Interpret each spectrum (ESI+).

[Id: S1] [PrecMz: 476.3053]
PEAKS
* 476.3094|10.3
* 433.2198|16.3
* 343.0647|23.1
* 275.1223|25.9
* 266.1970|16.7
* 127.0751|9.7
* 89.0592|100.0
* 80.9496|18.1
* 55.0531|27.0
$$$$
Likely decaethylene glycol, OCCOCCOCCOCCOCCOCCOCCOCCOCCOCCO (C20H42O11, [M+NH4]+). Confidence 0.75. Observed at 270 s.
Structure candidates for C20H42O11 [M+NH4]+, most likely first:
  decaethylene glycol, OCCOCCOCCOCCOCCOCCOCCOCCOCCOCCO 75%
  something else 25%

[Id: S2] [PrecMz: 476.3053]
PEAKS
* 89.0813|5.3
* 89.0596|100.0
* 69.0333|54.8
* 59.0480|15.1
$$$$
Tentatively decaethylene glycol, OCCOCCOCCOCCOCCOCCOCCOCCOCCOCCO (C20H42O11, [M+NH4]+). Confidence 0.65. Observed at 270 s.
Structure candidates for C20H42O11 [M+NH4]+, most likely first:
  decaethylene glycol, OCCOCCOCCOCCOCCOCCOCCOCCOCCOCCO 65%
  something else 35%

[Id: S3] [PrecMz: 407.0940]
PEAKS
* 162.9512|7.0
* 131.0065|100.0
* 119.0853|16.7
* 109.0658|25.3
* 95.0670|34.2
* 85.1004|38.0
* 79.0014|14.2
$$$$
Small ions: 119.0853 C9H11+, 85.1004 C6H13+. Observed at 271 s.

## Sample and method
MS platform: 6545 Q-TOF LC/MS
Study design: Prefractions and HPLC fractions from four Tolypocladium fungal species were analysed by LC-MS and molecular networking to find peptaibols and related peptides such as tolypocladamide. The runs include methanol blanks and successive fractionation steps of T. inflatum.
Method: methanol blank
Run type: blank
Dataset: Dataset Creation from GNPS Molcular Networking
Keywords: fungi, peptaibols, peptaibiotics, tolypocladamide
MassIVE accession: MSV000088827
